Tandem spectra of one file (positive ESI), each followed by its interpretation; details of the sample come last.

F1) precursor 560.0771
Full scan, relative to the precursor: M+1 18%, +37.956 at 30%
136.0621 <100.00>(C5H6N5+) 137.0650 <3.91> 348.0700 <13.44>
Assignment: [M+H]+ of C15H23N5O14P2: Adenosine 5'-diphosphoribose, Nc1ncnc2c1ncn2C1OC(COP(=O)(O)OP(=O)(O)OCC(O)C(O)C(O)C=O)C(O)C1O, or an isomer much like it. A better scan would help confirm this. RT 10.8 min. Energy setting: 15.
Candidates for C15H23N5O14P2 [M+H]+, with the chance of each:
- 0.12 Adenosine 5'-diphosphoribose, Nc1ncnc2c1ncn2C1OC(COP(=O)(O)OP(=O)(O)OCC2OC(O)C(O)C2O)C(O)C1O
- 0.88 something else

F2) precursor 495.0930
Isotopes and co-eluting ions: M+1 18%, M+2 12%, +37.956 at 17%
111.0879 <1.06> 112.0861 <0.86> 141.1044 <1.00> 148.9388 <1.06>
183.0986 <0.92> 184.0668 <0.97> 184.0742 <0.88> 192.1112 <0.86>
196.0970 <1.03>(C10H14NO3+) 217.1159 <1.26> 223.0045 <0.97> 237.0184 <1.35>
251.1482 <1.32> 259.0426 <1.23> 275.1808 <1.12> 282.0393 <1.20>
294.0506 <1.15> 295.0565 <1.46> 300.6819 <1.15> 315.1603 <1.37>(C15H24KN4O+ loss of C3O7S)
324.1975 <1.20> 341.2191 <1.03> 366.0500 <24.38> 367.0565 <3.75>
368.0527 <3.59> 399.2314 <0.97> 442.2057 <1.15> 450.0639 <0.92>
451.9834 <1.29> 468.7253 <1.29> 470.2132 <1.17> 477.0741 <1.86>
477.0945 <1.35> 478.0669 <1.98>(C18H21KN3O8S+ loss of NH3) 478.0820 <2.01> 495.0919 <100.00>(precursor)
Assignment: [M+K]+ of C18H24N4O8S; a weak lead is acetaminophen glutathione conjugate, CC(=O)Nc1ccc(O)c(SCC(NC(=O)CCC(N)C(=O)O)C(=O)NCC(=O)O)c1 or something close to it. This ion alone may not settle the call. RT 10.2 min. Energy setting: 15.

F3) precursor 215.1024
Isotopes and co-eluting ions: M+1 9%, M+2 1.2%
100.0462 <5.44> 104.9652 <4.14> 105.0320 <3.38> 106.0647 <15.80>(C7H8N+ loss of C2H7NO4)
108.0683 <9.97> 109.0491 <3.27> 110.0602 <4.14>(C6H8NO+ loss of C3H7NO3) 114.0555 <3.05>
115.1467 <3.16> 116.0699 <4.59>(C5H10NO2+ loss of C4H5NO2) 116.0735 <5.77> 123.0015 <4.25>
123.0924 <100.00>(C7H11N2+ loss of C2H4O4) 124.0949 <7.75> 133.8210 <3.57> 136.0636 <5.02>
138.0748 <3.05> 141.9374 <3.38> 142.1068 <3.05> 142.9208 <3.04>
144.0741 <3.49> 153.0517 <3.49> 155.0835 <4.25> 158.0921 <8.61>
165.9385 <3.49> 169.0962 <33.47>(C8H13N2O2+ loss of CH2O2) 169.9733 <4.91> 170.0950 <4.46>
170.1021 <5.57> 172.1676 <4.04> 173.1008 <6.22> 174.1029 <3.05>
191.8973 <5.78> 201.8885 <5.67> 207.2538 <3.38>
Assignment: Ion formula probably C9H15N2O4+. RT 10.4 min. Energy setting: 15.

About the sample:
MS platform: Waters SYNAPT G2-S
